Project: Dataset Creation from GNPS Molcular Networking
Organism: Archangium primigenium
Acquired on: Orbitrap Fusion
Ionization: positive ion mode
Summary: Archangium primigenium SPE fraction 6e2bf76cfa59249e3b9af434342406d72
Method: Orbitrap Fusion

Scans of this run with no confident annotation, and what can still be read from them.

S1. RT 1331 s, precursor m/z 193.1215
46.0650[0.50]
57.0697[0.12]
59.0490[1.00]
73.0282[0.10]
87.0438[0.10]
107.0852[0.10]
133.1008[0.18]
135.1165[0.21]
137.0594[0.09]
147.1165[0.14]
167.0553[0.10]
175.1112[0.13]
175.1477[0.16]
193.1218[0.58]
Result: C12H17O2+; most likely C12H16O2 as [M+H]+. No structure assigned.
Peak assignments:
m/z 57.0697 C4H9+
m/z 59.0490 C3H7O+
m/z 73.0282 C3H5O2+
m/z 87.0438 C4H7O2+
m/z 107.0852 C8H11+ loss of C4H6O2
m/z 133.1008 C10H13+ loss of C2H4O2
m/z 135.1165 C10H15+ loss of C2H2O2
m/z 137.0594 C8H9O2+ loss of C4H8
m/z 147.1165 C11H15+ loss of CH2O2
m/z 175.1112 C12H15O+ loss of H2O
m/z 193.1218 precursor

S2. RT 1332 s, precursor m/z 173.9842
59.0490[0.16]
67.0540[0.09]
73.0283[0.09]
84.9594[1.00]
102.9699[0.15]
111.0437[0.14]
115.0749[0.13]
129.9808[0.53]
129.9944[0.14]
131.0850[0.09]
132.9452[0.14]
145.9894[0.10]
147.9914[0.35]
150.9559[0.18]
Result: Precursor loses CO to 145.9894, CO2 to 129.9944.

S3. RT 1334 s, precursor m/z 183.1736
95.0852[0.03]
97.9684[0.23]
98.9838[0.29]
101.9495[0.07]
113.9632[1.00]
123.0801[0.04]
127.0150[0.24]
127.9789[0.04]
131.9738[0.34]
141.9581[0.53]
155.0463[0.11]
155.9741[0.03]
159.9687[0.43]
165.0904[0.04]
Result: Best ion formula, uncertain: C12H23O+. The call may need more than this one scan. Some main peaks are unassigned, so the spectrum may be mixed.

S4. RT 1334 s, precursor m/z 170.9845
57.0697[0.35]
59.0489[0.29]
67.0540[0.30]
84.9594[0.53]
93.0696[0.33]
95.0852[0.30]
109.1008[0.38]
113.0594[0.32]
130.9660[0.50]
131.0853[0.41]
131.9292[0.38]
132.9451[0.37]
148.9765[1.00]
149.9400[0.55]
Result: No confident match or formula.

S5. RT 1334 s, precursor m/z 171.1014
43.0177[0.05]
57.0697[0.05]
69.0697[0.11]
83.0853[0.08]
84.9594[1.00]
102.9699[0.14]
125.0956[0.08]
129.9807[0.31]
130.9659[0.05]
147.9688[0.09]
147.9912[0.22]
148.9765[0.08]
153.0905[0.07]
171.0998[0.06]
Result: Best ion formula, uncertain: C9H15O3+. Another ion of the same compound would help confirm this. Some main peaks are unassigned, so the spectrum may be mixed.

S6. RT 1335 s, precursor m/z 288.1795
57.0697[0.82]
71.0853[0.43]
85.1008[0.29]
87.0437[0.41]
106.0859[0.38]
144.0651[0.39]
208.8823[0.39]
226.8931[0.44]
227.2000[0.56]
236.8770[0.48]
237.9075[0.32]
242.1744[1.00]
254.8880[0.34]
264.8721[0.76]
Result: C14H26NO5+; most likely C14H25NO5 as [M+H]+. No structure assigned.
Peak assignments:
m/z 57.0697 C4H9+
m/z 71.0853 C5H11+
m/z 85.1008 C6H13+
m/z 87.0437 C4H7O2+
m/z 106.0859 C4H12NO2+
m/z 144.0651 C6H10NO3+
m/z 242.1744 C13H24NO3+ loss of CH2O2

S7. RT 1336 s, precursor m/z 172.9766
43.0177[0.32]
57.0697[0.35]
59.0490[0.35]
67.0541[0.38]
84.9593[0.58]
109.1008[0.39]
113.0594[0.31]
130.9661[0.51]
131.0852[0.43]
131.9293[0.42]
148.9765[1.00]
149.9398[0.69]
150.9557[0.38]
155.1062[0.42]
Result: Likely iron adduct ion: FeC5H6N2Na+. A better scan would help confirm this.

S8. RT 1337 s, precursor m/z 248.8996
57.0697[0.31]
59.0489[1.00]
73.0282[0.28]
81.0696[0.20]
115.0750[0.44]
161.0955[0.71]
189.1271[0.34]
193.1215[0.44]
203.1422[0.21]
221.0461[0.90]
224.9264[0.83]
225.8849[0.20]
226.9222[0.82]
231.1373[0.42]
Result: Not annotated.

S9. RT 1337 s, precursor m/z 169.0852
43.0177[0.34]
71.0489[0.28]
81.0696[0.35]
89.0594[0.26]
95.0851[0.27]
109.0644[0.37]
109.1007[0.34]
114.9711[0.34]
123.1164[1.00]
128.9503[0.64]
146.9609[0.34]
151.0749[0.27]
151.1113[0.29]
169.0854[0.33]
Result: C9H13O3+; most likely C9H12O3 as [M+H]+. No structure assigned.
Peak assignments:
m/z 43.0177 C2H3O+
m/z 71.0489 C4H7O+ loss of C5H6O2
m/z 81.0696 C6H9+ loss of C3H4O3
m/z 89.0594 C4H9O2+ loss of C5H4O
m/z 95.0851 C7H11+ loss of C2H2O3
m/z 109.0644 C7H9O+ loss of C2H4O2
m/z 151.0749 C9H11O2+ loss of H2O
m/z 169.0854 precursor

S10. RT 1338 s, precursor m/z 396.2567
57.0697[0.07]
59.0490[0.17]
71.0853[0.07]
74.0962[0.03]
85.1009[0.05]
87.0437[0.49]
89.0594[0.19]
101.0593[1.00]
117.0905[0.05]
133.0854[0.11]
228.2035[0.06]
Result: Candidate ion formulas, none certain: C18H38NO8+ 0.32. Low-mass fragments fit 133.0854 C6H13O3+, 117.0905 C6H13O2+, 101.0593 C5H9O2+, 89.0594 C4H9O2+, 87.0437 C4H7O2+, 85.1009 C6H13+, 71.0853 C5H11+, 59.0490 C3H7O+, 57.0697 C4H9+.

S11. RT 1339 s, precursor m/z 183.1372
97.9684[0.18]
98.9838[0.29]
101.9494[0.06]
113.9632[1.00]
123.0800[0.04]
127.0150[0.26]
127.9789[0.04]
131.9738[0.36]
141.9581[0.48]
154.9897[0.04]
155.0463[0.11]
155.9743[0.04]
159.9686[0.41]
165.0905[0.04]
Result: C11H19O2+; most likely C11H18O2 as [M+H]+. No structure assigned. Some main peaks are unassigned, so the spectrum may be mixed.

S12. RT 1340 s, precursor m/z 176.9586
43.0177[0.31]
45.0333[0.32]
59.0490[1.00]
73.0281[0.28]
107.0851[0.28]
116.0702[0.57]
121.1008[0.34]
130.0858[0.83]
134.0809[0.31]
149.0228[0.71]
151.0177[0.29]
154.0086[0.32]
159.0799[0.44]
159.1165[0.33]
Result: Unassigned.

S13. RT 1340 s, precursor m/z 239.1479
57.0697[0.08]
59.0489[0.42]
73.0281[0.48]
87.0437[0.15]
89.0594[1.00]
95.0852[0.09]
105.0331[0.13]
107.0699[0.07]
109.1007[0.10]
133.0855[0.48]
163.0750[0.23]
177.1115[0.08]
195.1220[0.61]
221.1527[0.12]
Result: Tentatively pentaethylene glycol, OCCOCCOCCOCCOCCO or a related isomer (C10H22O6, [M+H]+). Likely class: Organooxygen compounds.
Chance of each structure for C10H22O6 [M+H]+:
pentaethylene glycol, OCCOCCOCCOCCOCCO: 42%
other: 58%
Peak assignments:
m/z 57.0697 C4H9+
m/z 59.0489 C3H7O+
m/z 73.0281 C3H5O2+
m/z 87.0437 C4H7O2+
m/z 89.0594 C4H9O2+
m/z 95.0852 C7H11+
m/z 105.0331 C7H5O+
m/z 107.0699 C4H11O3+
m/z 109.1007 C8H13+
m/z 133.0855 C6H13O3+
m/z 177.1115 C8H17O4+ loss of C2H6O2
m/z 195.1220 C8H19O5+ loss of C2H4O

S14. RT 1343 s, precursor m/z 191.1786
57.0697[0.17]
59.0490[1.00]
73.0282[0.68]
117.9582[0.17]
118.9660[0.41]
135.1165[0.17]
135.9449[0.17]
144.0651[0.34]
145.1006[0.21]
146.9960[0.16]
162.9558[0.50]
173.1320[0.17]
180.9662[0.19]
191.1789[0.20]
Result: Best ion formula, uncertain: C14H23+. The call may need more than this one scan. Some main peaks are unassigned, so the spectrum may be mixed.

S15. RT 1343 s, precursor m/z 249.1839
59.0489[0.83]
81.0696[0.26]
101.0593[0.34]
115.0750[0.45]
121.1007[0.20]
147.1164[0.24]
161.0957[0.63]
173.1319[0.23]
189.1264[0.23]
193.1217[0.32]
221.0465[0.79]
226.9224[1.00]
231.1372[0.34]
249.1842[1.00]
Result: Best ion formula, uncertain: C16H25O2+.
Peak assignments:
m/z 59.0489 C3H7O+
m/z 81.0696 C6H9+
m/z 101.0593 C5H9O2+
m/z 115.0750 C6H11O2+
m/z 121.1007 C9H13+
m/z 147.1164 C11H15+
m/z 161.0957 C11H13O+ loss of C5H12O
m/z 173.1319 C13H17+ loss of C3H8O2
m/z 189.1264 C13H17O+ loss of C3H8O
m/z 193.1217 C12H17O2+ loss of C4H8
m/z 249.1842 precursor

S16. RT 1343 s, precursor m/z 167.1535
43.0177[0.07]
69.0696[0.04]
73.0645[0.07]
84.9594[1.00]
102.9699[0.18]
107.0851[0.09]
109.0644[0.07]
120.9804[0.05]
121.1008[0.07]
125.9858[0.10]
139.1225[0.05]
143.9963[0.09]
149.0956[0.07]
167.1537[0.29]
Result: Best ion formula, uncertain: C10H19N2+. The call may need more than this one scan. Some main peaks are unassigned, so the spectrum may be mixed.

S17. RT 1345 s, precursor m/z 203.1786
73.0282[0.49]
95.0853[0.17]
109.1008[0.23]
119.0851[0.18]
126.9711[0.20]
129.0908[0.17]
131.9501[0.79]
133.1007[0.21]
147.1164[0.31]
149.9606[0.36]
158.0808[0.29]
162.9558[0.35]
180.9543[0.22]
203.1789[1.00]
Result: The ion is C15H23+. Some main peaks are unassigned, so the spectrum may be mixed.

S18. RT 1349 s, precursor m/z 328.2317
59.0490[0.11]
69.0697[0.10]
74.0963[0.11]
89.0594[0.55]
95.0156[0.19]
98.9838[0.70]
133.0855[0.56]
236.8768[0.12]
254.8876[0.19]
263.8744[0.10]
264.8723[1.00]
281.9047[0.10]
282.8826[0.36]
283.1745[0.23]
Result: Best ion formula, uncertain: C14H34NO7+. Some main peaks are unassigned, so the spectrum may be mixed.

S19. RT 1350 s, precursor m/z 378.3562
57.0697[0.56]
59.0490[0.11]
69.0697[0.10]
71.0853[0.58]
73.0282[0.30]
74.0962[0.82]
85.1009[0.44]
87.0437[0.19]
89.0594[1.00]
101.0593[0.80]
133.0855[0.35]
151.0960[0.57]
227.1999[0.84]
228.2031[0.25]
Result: Best ion formula, uncertain: C21H48NO4+.
Peak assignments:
m/z 57.0697 C4H9+
m/z 59.0490 C3H7O+
m/z 69.0697 C5H9+
m/z 71.0853 C5H11+
m/z 73.0282 C3H5O2+
m/z 85.1009 C6H13+
m/z 87.0437 C4H7O2+
m/z 101.0593 C5H9O2+
m/z 151.0960 C6H15O4+

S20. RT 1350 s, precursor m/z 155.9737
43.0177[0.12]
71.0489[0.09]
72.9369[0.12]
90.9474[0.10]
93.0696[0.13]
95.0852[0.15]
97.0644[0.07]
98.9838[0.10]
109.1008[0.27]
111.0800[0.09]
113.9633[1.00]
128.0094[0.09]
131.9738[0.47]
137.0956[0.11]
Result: Likely iron adduct ion: FeC4H6NO2+.

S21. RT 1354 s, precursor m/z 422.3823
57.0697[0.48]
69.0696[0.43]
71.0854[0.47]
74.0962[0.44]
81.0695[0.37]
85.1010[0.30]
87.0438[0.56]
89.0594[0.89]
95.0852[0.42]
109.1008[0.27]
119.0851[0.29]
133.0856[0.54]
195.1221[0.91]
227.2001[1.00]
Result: Best ion formula, uncertain: C23H52NO5+.
Peak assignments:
m/z 57.0697 C4H9+
m/z 69.0696 C5H9+
m/z 71.0854 C5H11+
m/z 81.0695 C6H9+
m/z 85.1010 C6H13+
m/z 87.0438 C4H7O2+
m/z 95.0852 C7H11+
m/z 109.1008 C8H13+
m/z 119.0851 C9H11+
m/z 195.1221 C8H19O5+
m/z 227.2001 C14H27O2+

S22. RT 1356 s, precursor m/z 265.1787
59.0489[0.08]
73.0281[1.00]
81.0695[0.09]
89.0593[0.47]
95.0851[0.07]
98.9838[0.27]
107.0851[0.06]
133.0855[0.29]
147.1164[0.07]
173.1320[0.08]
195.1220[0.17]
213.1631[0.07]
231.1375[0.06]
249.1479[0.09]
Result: C16H25O3+; most likely C16H24O3 as [M+H]+. No structure assigned.
Peak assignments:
m/z 59.0489 C3H7O+
m/z 73.0281 C3H5O2+
m/z 81.0695 C6H9+
m/z 95.0851 C7H11+
m/z 107.0851 C8H11+
m/z 147.1164 C11H15+
m/z 173.1320 C13H17+ loss of C3H8O3
m/z 231.1375 C15H19O2+ loss of CH6O
m/z 249.1479 C15H21O3+ loss of CH4

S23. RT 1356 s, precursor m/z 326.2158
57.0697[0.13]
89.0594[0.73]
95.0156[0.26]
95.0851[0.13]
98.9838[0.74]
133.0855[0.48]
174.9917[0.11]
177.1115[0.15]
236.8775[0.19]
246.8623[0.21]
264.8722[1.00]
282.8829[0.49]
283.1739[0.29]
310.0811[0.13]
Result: Low-mass fragments fit 133.0855 C6H13O3+, 95.0851 C7H11+, 89.0594 C4H9O2+, 57.0697 C4H9+.

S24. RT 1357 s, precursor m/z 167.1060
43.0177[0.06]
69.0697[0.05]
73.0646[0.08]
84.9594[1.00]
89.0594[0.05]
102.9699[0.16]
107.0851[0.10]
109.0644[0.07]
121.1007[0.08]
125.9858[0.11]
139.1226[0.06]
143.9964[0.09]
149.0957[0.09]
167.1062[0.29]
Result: C10H15O2+; most likely C10H14O2 as [M+H]+. No structure assigned. Some main peaks are unassigned, so the spectrum may be mixed.

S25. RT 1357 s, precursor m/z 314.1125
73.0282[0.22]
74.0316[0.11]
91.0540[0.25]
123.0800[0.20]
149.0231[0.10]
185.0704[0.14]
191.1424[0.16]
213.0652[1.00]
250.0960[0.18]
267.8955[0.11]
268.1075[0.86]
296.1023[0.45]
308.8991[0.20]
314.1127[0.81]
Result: Tentatively CC(O)C(NC(=O)c1cc2c(cn1)[nH]c1ccccc12)C(=O)O or a related isomer (C16H15N3O4, [M+H]+).
Chance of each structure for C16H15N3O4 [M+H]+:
CC(O)C(NC(=O)c1cc2c(cn1)[nH]c1ccccc12)C(=O)O: 31%
other: 69%
Peak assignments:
m/z 73.0282 C3H5O2+
m/z 91.0540 C7H7+
m/z 123.0800 C8H11O+
m/z 149.0231 C8H5O3+
m/z 185.0704 C11H9N2O+
m/z 213.0652 C12H9N2O2+
m/z 250.0960 C15H12N3O+ loss of CH2O2 + H2O
m/z 268.1075 C15H14N3O2+ loss of CH2O2
m/z 296.1023 C16H14N3O3+ loss of H2O
m/z 314.1127 precursor

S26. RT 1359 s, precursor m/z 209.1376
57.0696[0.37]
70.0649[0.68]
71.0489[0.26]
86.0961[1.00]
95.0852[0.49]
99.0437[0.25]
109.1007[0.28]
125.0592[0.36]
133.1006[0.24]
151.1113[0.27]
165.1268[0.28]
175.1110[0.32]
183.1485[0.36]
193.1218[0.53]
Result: Low-mass fragments fit 86.0961 C5H12N+, 70.0649 C4H8N+, 57.0696 C4H9+.

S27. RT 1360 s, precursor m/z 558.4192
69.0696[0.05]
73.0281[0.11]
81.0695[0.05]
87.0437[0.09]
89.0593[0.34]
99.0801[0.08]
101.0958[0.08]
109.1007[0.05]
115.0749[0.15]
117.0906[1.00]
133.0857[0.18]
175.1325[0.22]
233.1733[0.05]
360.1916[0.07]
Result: [M+NH4]+ of C27H56O10; probably PPG (9), CC(O)COC(C)COC(C)COC(C)COC(C)COC(C)COC(C)COC(C)COC(C)CO or a near isomer. Likely class: Organooxygen compounds.
Chance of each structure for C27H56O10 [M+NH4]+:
PPG (9), CC(O)COC(C)COC(C)COC(C)COC(C)COC(C)COC(C)COC(C)COC(C)CO: 21%
other: 79%
Peak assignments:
m/z 69.0696 C5H9+
m/z 73.0281 C3H5O2+
m/z 81.0695 C6H9+
m/z 87.0437 C4H7O2+
m/z 89.0593 C4H9O2+
m/z 99.0801 C6H11O+
m/z 101.0958 C6H13O+
m/z 109.1007 C8H13+
m/z 115.0749 C6H11O2+
m/z 117.0906 C6H13O2+
m/z 133.0857 C6H13O3+
m/z 175.1325 C9H19O3+
m/z 233.1733 C12H25O4+

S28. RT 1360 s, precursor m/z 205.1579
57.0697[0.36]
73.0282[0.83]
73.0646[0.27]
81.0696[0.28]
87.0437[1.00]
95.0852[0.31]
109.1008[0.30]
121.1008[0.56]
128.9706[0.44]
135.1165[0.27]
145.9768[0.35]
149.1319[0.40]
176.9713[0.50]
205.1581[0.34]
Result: The ion is C14H21O+.

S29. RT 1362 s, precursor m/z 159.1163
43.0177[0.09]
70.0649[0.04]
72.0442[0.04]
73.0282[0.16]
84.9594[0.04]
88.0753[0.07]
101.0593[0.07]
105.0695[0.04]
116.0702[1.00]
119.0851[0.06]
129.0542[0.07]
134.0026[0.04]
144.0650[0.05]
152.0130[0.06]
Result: The ion is C12H15+. Another ion of the same compound would help confirm this. Some main peaks are unassigned, so the spectrum may be mixed.
